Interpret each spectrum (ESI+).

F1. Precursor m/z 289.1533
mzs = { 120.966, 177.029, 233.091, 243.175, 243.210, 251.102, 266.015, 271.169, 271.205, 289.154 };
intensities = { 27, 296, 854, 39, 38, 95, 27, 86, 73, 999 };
annotation = ["", "C4H11NaO4P+", "C8H19NaO4P+", "", "", "", "", "", "", "precursor"]
What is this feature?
[M+Na]+ of C12H27O4P; best candidate, uncertain: Tributyl phosphate, CCCCOP(=O)(OCCCC)OCCCC. This ion alone may not settle the call. RT 9.2 min.

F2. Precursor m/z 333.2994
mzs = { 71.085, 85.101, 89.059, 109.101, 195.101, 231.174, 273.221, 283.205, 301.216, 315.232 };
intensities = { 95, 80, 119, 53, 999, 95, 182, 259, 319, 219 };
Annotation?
Likely formula C19H40O4 ([M+H]+, ion C19H41O4+). RT 10.5 min.

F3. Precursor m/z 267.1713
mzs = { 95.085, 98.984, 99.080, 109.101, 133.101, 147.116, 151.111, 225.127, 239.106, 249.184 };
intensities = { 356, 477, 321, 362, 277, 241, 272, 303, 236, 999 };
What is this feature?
By mass alone: 151.111 C10H15O+, 147.116 C11H15+, 133.101 C10H13+, 109.101 C8H13+, 99.080 C6H11O+, 95.085 C7H11+. RT 9.2 min.

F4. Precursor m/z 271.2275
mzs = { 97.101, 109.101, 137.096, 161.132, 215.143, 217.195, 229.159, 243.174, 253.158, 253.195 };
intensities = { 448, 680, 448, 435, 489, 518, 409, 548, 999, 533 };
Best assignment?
Best ion formula, uncertain: C16H31O3+. A better scan would help confirm this. RT 9.4 min.

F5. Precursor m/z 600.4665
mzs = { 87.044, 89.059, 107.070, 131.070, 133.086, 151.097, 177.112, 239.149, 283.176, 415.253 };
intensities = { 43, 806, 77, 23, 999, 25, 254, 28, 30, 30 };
annotation = ["C4H7O2+", "C4H9O2+", "C4H11O3+", "", "C6H13O3+", "", "C8H17O4+", "", "", ""]
What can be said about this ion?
[M+NH4]+ of C30H62O10; probably Polidocanol, CCCCCCCCCCCCOCCOCCOCCOCCOCCOCCOCCOCCOCCO or a near isomer. RT 10.0 min.
Ranked candidates for C30H62O10 [M+NH4]+: Polidocanol, CCCCCCCCCCCCOCCOCCOCCOCCOCCOCCOCCOCCOCCO: 86% | other: 14%

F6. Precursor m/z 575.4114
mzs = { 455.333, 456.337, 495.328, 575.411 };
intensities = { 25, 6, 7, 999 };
annotation = ["C24H48NaO6+", "", "", "precursor"]
What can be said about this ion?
Likely formula C29H60O9 ([M+Na]+, ion C29H60NaO9+). Likely class: Organooxygen compounds. This ion alone may not settle the call. RT 10.3 min.

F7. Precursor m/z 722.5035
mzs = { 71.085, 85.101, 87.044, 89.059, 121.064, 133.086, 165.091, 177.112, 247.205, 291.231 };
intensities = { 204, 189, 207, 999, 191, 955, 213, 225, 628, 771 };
annotation = ["C5H11+", "C6H13+", "C4H7O2+", "C4H9O2+", "C8H9O+", "C6H13O3+", "C10H13O2+", "C8H17O4+", "C17H27O+", "C19H31O2+"]
What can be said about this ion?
Tentatively CCCCCCCCCc1ccc(OCCOCCOCCOCCOCCOCCOCCOCCOCCOCCOCCO)cc1 or a related isomer (C37H68O12, [M+NH4]+). RT 9.9 min.
Ranked candidates for C37H68O12 [M+NH4]+: CCCCCCCCCc1ccc(OCCOCCOCCOCCOCCOCCOCCOCCOCCOCCOCCO)cc1: 37% | CCCCCCC(C)(C)c1ccc(OCCOCCOCCOCCOCCOCCOCCOCCOCCOCCOCCO)cc1: 11% | CCC(C)CCC(CC)c1ccc(OCCOCCOCCOCCOCCOCCOCCOCCOCCOCCOCCO)cc1: 6% | other: 46%

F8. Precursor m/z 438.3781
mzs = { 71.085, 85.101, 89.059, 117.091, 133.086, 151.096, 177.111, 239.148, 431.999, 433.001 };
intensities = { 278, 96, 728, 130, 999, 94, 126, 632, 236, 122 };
annotation = ["C5H11+", "C6H13+", "", "C6H13O2+", "", "C6H15O4+", "", "C10H23O6+", "", ""]
What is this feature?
Likely formula C23H48O6 ([M+NH4]+, ion C23H52NO6+). RT 10.4 min.
Ranked candidates for C23H48O6 [M+NH4]+: 2-[2-[2-[2-(2-tridecoxyethoxy)ethoxy]ethoxy]ethoxy]ethanol, CCCCCCCCCCCCCOCCOCCOCCOCCOCCO: 13% | CCCCCCCCCCCC(C)OCCOCCOCCOCCOCCO (in silico): 8% | CCCCCCCC(CCCCC)OCCOCCOCCOCCOCCO: 3% | other: 76%

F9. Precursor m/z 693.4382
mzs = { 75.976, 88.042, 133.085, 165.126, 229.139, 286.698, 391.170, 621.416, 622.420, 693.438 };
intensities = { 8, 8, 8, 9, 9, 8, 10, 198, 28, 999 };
annotation = ["", "", "C6H13O3+", "C11H17O+", "", "", "", "C30H62NaO11+", "", "precursor"]
What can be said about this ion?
Best ion formula, uncertain: C33H66NaO13+. RT 8.7 min.
Ranked candidates for C33H66O13 [M+Na]+: CCCCCCCCCCOCCOCCOCCOCCOCCOCCOCCOCCOCCOCCOCCC(=O)O: 46% | other: 54%

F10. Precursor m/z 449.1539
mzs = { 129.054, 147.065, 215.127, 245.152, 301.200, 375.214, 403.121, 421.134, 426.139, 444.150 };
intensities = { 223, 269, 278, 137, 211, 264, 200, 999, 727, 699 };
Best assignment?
By mass alone: 129.054 C6H9O3+. RT 9.4 min.

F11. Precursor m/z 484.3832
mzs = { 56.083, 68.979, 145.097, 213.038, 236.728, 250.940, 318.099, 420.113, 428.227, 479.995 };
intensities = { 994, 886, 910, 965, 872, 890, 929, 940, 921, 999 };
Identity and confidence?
The ion is C24H54NO8+. A better scan would help confirm this. RT 8.9 min.

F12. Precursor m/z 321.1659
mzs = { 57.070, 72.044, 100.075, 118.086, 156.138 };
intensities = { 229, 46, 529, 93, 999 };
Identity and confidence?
By mass alone: 156.138 C9H18NO+, 118.086 C5H12NO2+, 100.075 C5H10NO+, 57.070 C4H9+. Ranked ion formulas (unconfirmed): C13H25N2O7+, score 0.35; C14H29N2O2S2+, score 0.15. RT 9.8 min.

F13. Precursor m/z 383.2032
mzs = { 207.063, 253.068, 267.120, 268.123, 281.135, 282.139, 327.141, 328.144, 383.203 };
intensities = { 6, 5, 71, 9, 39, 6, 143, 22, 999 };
annotation = ["", "", "C12H20NaO5+", "", "C13H22NaO5+", "", "C14H24NaO7+", "", "precursor"]
Identity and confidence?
Likely Tributyl citrate, CCCCOC(=O)CC(O)(CC(=O)OCCCC)C(=O)OCCCC (C18H32O7, [M+Na]+). Likely class: Carboxylic acids and derivatives. RT 9.7 min.
Ranked candidates for C18H32O7 [M+Na]+: Tributyl citrate, CCCCOC(=O)CC(O)(CC(=O)OCCCC)C(=O)OCCCC: 86% | tris(2-methylpropyl) 2-hydroxypropane-1,2,3-tricarboxylate, CC(C)COC(=O)CC(O)(CC(=O)OCC(C)C)C(=O)OCC(C)C: 6% | other: 8%

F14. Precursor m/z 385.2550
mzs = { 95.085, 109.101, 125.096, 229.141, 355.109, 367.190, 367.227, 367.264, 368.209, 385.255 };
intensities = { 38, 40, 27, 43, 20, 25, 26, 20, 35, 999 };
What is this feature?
By mass alone: 125.096 C8H13O+, 109.101 C8H13+, 95.085 C7H11+. RT 9.0 min.

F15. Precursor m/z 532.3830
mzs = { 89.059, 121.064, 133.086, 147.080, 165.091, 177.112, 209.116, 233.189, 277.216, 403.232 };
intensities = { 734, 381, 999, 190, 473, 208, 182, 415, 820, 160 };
annotation = ["", "C8H9O+", "", "C10H11O+", "C10H13O2+", "", "C12H17O3+", "C16H25O+ from *CCOc1ccc(C(C)(C)CC(C)(C)C)cc1", "C18H29O2+ from *CCOCCOc1ccc(C(C)(C)CC(C)(C)C)cc1", "C20H35O8+ from *c1ccc(OCCOCCOCCOCCOCCOCCOCCO)cc1"]
Best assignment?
Likely CC(C)(C)CC(C)(C)c1ccc(OCCOCCOCCOCCOCCOCCOCCO)cc1 (C28H50O8, [M+NH4]+). Likely class: Benzene and substituted derivatives. RT 9.6 min.
Ranked candidates for C28H50O8 [M+NH4]+: CC(C)(C)CC(C)(C)c1ccc(OCCOCCOCCOCCOCCOCCOCCO)cc1: 74% | other: 26%

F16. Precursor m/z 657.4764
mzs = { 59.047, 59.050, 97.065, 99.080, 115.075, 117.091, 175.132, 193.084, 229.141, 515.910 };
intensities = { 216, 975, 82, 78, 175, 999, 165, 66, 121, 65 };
annotation = ["", "C3H7O+", "C6H9O+", "C6H11O+", "C6H11O2+", "C6H13O2+", "C9H19O3+", "", "", ""]
What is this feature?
Likely PPG (11), CC(O)COC(C)COC(C)COC(C)COC(C)COC(C)COC(C)COC(C)COC(C)COC(C)COC(C)CO (C33H68O12, [M+H]+). RT 8.7 min.
Ranked candidates for C33H68O12 [M+H]+: PPG (11), CC(O)COC(C)COC(C)COC(C)COC(C)COC(C)COC(C)COC(C)COC(C)COC(C)COC(C)CO: 84% | other: 16%

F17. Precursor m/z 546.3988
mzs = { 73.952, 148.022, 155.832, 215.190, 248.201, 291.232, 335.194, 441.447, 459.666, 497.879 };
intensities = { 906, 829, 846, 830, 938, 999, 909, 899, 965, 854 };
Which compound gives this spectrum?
The ion is C29H56NO8+. A better scan would help confirm this. RT 9.9 min.

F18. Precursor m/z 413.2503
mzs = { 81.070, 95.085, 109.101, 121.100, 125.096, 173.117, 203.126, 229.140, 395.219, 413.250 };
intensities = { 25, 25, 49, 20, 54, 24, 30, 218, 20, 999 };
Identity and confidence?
By mass alone: 173.117 C9H17O3+, 125.096 C8H13O+, 109.101 C8H13+, 95.085 C7H11+, 81.070 C6H9+. Ranked ion formulas (unconfirmed): C20H38NaO7+, score 0.16. RT 8.7 min.

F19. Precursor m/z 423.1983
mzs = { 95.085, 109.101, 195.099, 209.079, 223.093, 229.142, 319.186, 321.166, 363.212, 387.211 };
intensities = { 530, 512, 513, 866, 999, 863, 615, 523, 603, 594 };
annotation = ["C7H11+", "C8H13+", "C9H16NaO3+", "C9H14NaO4+", "C10H16NaO4+", "", "C17H28NaO4+", "C16H26NaO5+", "", ""]
Which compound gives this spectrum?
Best ion formula, uncertain: C20H32NaO8+. RT 8.6 min.

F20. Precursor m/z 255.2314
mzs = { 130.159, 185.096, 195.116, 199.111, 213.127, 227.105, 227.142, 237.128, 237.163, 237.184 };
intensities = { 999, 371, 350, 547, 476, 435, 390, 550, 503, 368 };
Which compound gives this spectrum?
Best ion formula, uncertain: C16H31O2+. RT 9.2 min.

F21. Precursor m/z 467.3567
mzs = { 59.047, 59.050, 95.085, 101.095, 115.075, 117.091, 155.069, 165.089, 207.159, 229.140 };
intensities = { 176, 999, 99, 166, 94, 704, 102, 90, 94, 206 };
annotation = ["", "C3H7O+", "C7H11+", "C6H13O+", "C6H11O2+", "C6H13O2+", "C8H11O3+", "", "C10H23O4+", ""]
Annotation?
Best ion formula, uncertain: C24H51O8+. This ion alone may not settle the call. RT 9.0 min.

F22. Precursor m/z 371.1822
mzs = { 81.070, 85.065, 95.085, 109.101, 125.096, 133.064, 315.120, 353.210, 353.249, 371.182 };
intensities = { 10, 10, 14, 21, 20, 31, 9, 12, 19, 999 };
annotation = ["C6H9+", "C5H9O+", "C7H11+", "C8H13+", "C8H13O+", "C9H9O+", "C16H20NaO5+", "", "", "precursor"]
Best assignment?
Best ion formula, uncertain: C20H28NaO5+. A better scan would help confirm this. RT 9.5 min.

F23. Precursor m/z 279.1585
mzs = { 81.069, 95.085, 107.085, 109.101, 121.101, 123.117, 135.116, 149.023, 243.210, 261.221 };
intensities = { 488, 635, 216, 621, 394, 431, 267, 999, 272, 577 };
annotation = ["C6H9+", "C7H11+", "C8H11+", "C8H13+", "C9H13+", "C9H15+", "C10H15+", "C8H5O3+", "", ""]
Identity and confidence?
Likely formula C16H22O4 ([M+H]+, ion C16H23O4+). RT 9.7 min.
Ranked candidates for C16H22O4 [M+H]+: Dibutyl phthalate, CCCCOC(=O)c1ccccc1C(=O)OCCCC: 20% | Diisobutyl phthalate, CC(C)COC(=O)c1ccccc1C(=O)OCC(C)C: 11% | MEHP, CCCCC(CC)COC(=O)c1ccccc1C(=O)O: 6% | Octyl hydrogen phthalate, CCCCCCCCOC(=O)c1ccccc1C(=O)O: 4% | other: 59%

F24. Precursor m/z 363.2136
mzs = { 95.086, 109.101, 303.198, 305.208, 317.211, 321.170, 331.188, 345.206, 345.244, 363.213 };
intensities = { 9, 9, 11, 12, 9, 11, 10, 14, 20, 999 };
annotation = ["C7H11+", "C8H13+", "", "C17H30NaO3+", "", "", "C18H28NaO4+", "", "", "precursor"]
Which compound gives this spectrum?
Best ion formula, uncertain: C19H32NaO5+. RT 8.8 min.

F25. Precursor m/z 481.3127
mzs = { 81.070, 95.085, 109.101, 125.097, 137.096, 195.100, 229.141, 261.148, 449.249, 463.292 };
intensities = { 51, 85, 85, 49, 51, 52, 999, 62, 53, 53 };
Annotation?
By mass alone: 137.096 C9H13O+, 109.101 C8H13+, 95.085 C7H11+, 81.070 C6H9+. RT 9.2 min.

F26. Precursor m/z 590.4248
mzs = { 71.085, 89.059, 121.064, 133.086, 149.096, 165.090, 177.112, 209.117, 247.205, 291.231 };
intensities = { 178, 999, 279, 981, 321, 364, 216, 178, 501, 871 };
annotation = ["C5H11+", "", "C8H9O+", "", "C10H13O+", "C10H13O2+", "", "C12H17O3+", "C17H27O+", "C19H31O2+"]
Which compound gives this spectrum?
Tentatively CCCCCCCCCc1ccc(OCCOCCOCCOCCOCCOCCOCCOCCO)cc1 or a related isomer (C31H56O9, [M+NH4]+). RT 9.9 min.
Ranked candidates for C31H56O9 [M+NH4]+: CCCCCCCCCc1ccc(OCCOCCOCCOCCOCCOCCOCCOCCO)cc1: 30% | CCCCCCC(C)(C)c1ccc(OCCOCCOCCOCCOCCOCCOCCOCCO)cc1: 20% | other: 50%

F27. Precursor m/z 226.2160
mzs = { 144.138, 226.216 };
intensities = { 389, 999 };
annotation = ["C8H18NO+", "precursor"]
Which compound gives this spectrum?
Likely formula C14H27NO ([M+H]+, ion C14H28NO+). RT 9.1 min.

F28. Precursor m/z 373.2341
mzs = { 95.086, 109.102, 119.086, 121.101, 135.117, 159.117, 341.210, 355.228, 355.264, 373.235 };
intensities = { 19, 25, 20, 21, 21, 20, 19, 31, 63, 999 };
annotation = ["C7H11+", "C8H13+", "C9H11+", "C9H13+", "C10H15+", "C12H15+", "", "", "", "precursor"]
Best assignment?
Likely formula C21H34O4 ([M+Na]+, ion C21H34NaO4+). RT 10.0 min.

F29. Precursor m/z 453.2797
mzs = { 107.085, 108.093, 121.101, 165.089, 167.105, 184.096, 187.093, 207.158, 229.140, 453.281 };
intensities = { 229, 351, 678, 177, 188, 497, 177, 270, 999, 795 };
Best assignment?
By mass alone: 121.101 C9H13+, 107.085 C8H11+. RT 8.8 min.

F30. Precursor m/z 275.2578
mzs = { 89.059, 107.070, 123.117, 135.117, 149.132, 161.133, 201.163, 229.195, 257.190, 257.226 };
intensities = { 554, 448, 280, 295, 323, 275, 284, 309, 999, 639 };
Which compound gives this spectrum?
Best ion formula, uncertain: C16H35O3+. RT 10.2 min.

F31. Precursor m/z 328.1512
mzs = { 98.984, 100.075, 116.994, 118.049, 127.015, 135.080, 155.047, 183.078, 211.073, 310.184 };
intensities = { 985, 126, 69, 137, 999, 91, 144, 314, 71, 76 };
annotation = ["H4O4P+", "C5H10NO+", "", "C4H8NO3+", "C2H8O4P+", "C9H11O+", "C4H12O4P+", "C6H16O4P+", "C7H16O5P+", ""]
What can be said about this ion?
Best ion formula, uncertain: C12H27NO7P+. RT 9.1 min.

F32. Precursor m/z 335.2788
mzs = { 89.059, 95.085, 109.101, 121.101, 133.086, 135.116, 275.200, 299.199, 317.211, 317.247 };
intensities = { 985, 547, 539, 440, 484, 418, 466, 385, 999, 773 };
annotation = ["", "C7H11+", "C8H13+", "C9H13+", "", "C10H15+", "", "", "", ""]
Identity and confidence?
The ion is C18H39O5+. A better scan would help confirm this. RT 9.5 min.

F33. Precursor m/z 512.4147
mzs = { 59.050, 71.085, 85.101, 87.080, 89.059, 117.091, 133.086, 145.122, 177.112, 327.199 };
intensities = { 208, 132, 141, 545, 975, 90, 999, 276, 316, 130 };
annotation = ["C3H7O+", "C5H11+", "C6H13+", "C5H11O+", "C4H9O2+", "C6H13O2+", "C6H13O3+", "C8H17O2+", "C8H17O4+", "C14H31O8+"]
Which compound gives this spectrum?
Likely formula C26H54O8 ([M+NH4]+, ion C26H58NO8+). RT 10.2 min.
Ranked candidates for C26H54O8 [M+NH4]+: Dodecylheptaglycol, CCCCCCCCCCCCOCCOCCOCCOCCOCCOCCOCCO: 21% | other: 79%

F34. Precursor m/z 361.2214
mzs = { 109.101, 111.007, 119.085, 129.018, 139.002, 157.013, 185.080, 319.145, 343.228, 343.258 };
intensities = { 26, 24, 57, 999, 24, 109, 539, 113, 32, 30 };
annotation = ["", "", "C9H11+", "C5H5O4+", "", "C6H5O5+", "C9H13O4+", "", "", ""]
Which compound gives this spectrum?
[M+H]+ of C18H32O7; probably Tributyl citrate, CCCCOC(=O)CC(O)(CC(=O)OCCCC)C(=O)OCCCC or a near isomer. Likely class: Carboxylic acids and derivatives. RT 9.7 min.
Ranked candidates for C18H32O7 [M+H]+: Tributyl citrate, CCCCOC(=O)CC(O)(CC(=O)OCCCC)C(=O)OCCCC: 45% | tris(2-methylpropyl) 2-hydroxypropane-1,2,3-tricarboxylate, CC(C)COC(=O)CC(O)(CC(=O)OCC(C)C)C(=O)OCC(C)C: 11% | 5-hexoxy-3-hexoxycarbonyl-3-hydroxy-5-oxopentanoic acid, CCCCCCOC(=O)CC(O)(CC(=O)O)C(=O)OCCCCCC: 7% | CCCCCCOC(=O)CC(O)(CC(=O)OCCCCCC)C(=O)O: 6% | tributyl 1-hydroxypropane-1,2,3-tricarboxylate, CCCCOC(=O)CC(C(=O)OCCCC)C(O)C(=O)OCCCC: 5% | other: 26%

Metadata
Source given for the study: environmental samples
Mass spectrometer: LTQ Orbitrap Elite
Material: sea spray aerosol on filter
Title: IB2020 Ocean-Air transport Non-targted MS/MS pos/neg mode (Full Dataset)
